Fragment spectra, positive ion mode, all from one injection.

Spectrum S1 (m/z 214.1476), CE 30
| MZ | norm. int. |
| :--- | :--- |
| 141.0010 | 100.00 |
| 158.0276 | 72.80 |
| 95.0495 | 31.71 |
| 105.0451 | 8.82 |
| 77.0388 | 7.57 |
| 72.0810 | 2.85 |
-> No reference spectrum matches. No formula scored well. The spectrum may be mixed. Elutes at 0.8 min.

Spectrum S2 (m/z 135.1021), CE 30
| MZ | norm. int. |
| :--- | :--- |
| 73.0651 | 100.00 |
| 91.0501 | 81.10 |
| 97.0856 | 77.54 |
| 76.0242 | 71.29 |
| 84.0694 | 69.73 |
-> Ion C6H15O3+, likely [M+H]+ of C6H14O3; structure open. Much of the strong signal is not assigned to this ion. Elutes at 0.8 min.

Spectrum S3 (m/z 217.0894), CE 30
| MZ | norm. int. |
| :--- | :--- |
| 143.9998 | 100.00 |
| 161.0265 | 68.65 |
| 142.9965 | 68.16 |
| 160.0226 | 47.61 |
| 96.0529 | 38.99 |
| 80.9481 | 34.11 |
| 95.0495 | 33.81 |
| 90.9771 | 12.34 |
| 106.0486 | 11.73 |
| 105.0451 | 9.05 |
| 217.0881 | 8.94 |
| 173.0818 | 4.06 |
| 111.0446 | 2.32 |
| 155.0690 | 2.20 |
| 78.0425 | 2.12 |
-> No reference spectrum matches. No formula scored well. Losses from the precursor: C4H8 to 161.0265. Small ions: 95.0495 C6H7O+. Elutes at 0.8 min.

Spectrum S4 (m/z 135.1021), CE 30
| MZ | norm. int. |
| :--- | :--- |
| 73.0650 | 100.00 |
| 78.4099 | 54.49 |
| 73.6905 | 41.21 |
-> [M+H]+ of C6H14O3, probably 2-(2-Ethoxyethoxy)ethanol, CCOCCOCCO. A better scan would help confirm this. Elutes at 0.8 min.
Candidates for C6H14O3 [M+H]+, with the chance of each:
2-(2-Ethoxyethoxy)ethanol, CCOCCOCCO, p=0.76
something else, p=0.24

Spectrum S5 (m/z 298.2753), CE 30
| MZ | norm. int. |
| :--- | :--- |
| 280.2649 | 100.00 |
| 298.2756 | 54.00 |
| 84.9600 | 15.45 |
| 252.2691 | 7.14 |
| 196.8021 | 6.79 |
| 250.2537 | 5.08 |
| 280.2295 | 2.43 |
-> Fragments: 280.2649 C18H34NO+, 252.2691 C17H34N+. A weak lead: SPB 18:2;O2, C18H35NO2, [M+H]+. Elutes at 0.9 min.

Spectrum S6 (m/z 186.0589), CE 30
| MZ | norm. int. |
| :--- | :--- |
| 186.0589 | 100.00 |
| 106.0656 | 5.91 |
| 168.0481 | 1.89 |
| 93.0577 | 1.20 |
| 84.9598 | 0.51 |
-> Ion formula probably C8H12NO2S+. The call may need more than this one scan. Elutes at 0.9 min.

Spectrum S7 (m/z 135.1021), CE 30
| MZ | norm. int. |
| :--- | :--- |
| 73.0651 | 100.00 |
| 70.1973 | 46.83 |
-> [M+H]+ of C6H14O3, probably 2-(2-Ethoxyethoxy)ethanol, CCOCCOCCO. A better scan would help confirm this. Elutes at 0.9 min.
Candidates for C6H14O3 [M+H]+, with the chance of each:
2-(2-Ethoxyethoxy)ethanol, CCOCCOCCO, p=0.76
something else, p=0.24

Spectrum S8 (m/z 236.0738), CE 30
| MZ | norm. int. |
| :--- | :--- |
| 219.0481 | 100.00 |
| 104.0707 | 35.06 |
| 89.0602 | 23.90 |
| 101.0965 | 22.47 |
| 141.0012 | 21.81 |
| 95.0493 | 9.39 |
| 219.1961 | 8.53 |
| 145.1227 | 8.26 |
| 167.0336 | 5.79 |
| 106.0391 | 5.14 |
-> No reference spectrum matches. No formula scored well. Losses from the precursor: NH3 to 219.0481. Small ions: 104.0707 C4H10NO2+, 95.0493 C6H7O+. Elutes at 1.0 min.

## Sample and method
Species: Homo sapiens
Instrument: Thermo Q Exactive Plus Orbitrap
Sample: method: CSH, positive mode; material: jejunum lumen supernatant; time: time point 15; factor: Time point 15
Study: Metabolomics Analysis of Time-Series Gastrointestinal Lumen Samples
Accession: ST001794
